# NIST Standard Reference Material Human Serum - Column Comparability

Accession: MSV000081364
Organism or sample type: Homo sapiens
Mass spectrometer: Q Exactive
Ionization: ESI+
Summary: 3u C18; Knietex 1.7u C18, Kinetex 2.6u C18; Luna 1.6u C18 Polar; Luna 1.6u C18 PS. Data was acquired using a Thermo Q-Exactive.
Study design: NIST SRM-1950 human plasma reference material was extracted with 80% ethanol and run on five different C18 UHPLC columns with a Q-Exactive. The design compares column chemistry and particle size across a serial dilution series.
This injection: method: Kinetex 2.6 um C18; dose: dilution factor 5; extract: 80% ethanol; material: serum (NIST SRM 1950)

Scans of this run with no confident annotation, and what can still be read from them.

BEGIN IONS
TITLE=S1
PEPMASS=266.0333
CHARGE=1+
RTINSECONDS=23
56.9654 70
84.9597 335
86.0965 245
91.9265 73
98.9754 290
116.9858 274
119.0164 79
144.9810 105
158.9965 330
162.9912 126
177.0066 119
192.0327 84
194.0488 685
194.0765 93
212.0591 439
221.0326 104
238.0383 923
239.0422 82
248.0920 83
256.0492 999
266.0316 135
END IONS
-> Likely calcium adduct ion: CaC10H12NO5+.

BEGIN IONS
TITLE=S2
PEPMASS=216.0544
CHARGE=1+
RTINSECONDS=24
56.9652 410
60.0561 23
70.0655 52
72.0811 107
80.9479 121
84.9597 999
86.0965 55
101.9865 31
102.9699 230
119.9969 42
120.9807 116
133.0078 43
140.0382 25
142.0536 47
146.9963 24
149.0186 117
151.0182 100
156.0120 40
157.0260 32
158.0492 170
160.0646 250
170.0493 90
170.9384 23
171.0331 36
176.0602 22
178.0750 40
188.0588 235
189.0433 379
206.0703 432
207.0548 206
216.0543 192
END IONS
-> Likely calcium adduct ion: CaC7H14NO4+.

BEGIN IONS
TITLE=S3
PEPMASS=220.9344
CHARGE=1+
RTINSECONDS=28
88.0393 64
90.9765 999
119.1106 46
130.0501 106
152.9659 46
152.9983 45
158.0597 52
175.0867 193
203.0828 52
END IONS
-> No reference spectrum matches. No formula scored well.

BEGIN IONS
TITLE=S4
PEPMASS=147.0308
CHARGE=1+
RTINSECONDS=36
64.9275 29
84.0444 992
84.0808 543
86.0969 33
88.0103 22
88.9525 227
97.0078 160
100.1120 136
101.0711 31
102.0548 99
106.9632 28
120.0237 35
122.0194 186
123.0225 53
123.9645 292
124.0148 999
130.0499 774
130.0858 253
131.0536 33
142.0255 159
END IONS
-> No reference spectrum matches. No formula scored well. By mass alone: 84.0444 C4H6NO+. Often a marker: 84.0444 (glutamate or glutamine fragment); isomers are possible.

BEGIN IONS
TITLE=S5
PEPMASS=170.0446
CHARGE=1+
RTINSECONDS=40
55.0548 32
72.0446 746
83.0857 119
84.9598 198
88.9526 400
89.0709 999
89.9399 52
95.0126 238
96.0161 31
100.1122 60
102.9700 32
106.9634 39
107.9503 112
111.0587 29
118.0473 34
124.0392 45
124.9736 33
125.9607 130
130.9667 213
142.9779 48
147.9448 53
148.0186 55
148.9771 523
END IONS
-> Fragments: 95.0126 C5H3O2+, 72.0446 C3H6NO+. Ion C7H8NO4+, likely [M+H]+ of C7H7NO4; structure open. Some main peaks are unassigned, so the spectrum may be mixed.

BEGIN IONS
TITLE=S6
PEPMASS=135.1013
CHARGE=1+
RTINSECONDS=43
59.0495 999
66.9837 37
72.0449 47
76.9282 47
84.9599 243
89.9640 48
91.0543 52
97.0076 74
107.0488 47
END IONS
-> Ion C6H15O3+, likely [M+H]+ of C6H14O3; structure open. Class: Organooxygen compounds. This scan alone may not settle the call.
Candidates for C6H14O3 [M+H]+, with the chance of each: Diglyme, COCCOCCOC, p=15% | poly(propylene glycol) macromolecule, CC(O)COC(C)CO, p=10% | 1,1'-oxydi-2-propanol, CC(O)COCC(C)O, p=7% | 2-(1-hydroxypropan-2-yloxy)propan-1-ol, CC(CO)OC(C)CO, p=4% | 1-methoxy-1-(1-methoxyethoxy)ethane, COC(C)OC(C)OC, p=4% | none of these, p=60%

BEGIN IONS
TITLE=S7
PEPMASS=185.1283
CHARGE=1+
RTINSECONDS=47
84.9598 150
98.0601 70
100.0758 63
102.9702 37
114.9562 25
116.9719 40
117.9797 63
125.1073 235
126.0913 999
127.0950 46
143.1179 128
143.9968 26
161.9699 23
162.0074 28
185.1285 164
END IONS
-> Assigned ions: 143.1179 C7H15N2O+, 126.0913 C7H12NO+, 125.1073 C7H13N2+, 98.0601 C5H8NO+. Tentatively N-[3-(2-oxopyrrolidin-1-yl)propyl]acetamide, CC(=O)NCCCN1CCCC1=O or a related isomer (C9H16N2O2, [M+H]+).
Candidates for C9H16N2O2 [M+H]+, with the chance of each: N-[3-(2-oxopyrrolidin-1-yl)propyl]acetamide, CC(=O)NCCCN1CCCC1=O, p=38% | none of these, p=62%

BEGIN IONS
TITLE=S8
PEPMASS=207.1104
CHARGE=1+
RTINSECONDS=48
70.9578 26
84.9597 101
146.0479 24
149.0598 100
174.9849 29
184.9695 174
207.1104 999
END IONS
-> Ion formula C9H16N2NaO2+; adduct and structure open. This ion alone may not settle the call.

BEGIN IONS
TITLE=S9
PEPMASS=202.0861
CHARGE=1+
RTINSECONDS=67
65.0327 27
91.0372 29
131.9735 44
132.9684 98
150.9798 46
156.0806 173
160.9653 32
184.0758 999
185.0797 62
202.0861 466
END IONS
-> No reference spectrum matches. Ranked ion formulas (unconfirmed): C12H12NO2+ 0.95. Top candidate: [M+H]+ of C12H11NO2. If C12H12NO2+: assigned ions: 184.0758 C12H10NO+, 156.0806 C11H10N+. Mass differences fit H2O to 184.0758, CH2O2 to 156.0806.

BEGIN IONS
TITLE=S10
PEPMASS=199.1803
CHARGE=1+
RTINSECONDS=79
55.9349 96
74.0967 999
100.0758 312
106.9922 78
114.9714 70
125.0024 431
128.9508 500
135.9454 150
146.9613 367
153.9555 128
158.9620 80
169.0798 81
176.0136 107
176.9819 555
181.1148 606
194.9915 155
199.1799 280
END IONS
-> Assigned ions: 100.0758 C5H10NO+, 74.0967 C4H12N+. Ion C11H23N2O+, likely [M+H]+ of C11H22N2O; structure open. Some main peaks are unassigned, so the spectrum may be mixed.

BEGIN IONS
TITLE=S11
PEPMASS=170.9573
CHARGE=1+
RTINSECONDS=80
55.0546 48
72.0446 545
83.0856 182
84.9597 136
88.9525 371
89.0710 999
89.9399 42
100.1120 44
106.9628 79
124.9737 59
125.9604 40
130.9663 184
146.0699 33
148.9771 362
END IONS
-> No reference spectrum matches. No formula scored well.

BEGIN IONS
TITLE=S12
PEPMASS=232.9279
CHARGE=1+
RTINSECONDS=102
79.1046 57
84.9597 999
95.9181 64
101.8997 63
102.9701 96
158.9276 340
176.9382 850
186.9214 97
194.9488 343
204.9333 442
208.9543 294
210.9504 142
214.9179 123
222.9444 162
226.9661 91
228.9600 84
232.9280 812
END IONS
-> Likely inorganic or metal-containing ion.

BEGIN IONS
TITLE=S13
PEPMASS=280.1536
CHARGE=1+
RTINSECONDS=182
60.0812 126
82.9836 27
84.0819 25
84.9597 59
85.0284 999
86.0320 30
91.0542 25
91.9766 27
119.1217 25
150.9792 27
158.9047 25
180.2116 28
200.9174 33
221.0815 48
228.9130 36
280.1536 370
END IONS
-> Tentative composition C15H22NO4+. This scan alone may not settle the call.

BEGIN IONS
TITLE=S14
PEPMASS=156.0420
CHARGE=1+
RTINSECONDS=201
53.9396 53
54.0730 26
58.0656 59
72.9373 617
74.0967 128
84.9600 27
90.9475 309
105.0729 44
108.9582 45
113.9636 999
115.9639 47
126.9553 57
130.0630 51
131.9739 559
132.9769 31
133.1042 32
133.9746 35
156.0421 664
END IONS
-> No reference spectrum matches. No formula scored well. By mass alone: 58.0656 C3H8N+.

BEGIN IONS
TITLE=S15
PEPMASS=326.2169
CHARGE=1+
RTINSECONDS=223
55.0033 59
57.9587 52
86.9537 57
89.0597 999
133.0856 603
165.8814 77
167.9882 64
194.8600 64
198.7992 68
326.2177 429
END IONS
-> Fragments: 133.0856 C6H13O3+, 89.0597 C4H9O2+. Tentative composition C14H32NO7+.

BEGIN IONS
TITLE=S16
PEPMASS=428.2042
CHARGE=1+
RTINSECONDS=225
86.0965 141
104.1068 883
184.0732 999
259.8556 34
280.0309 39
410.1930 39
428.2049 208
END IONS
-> Probably LPC 9:1;O2, C17H34NO9P, as [M+H]+.
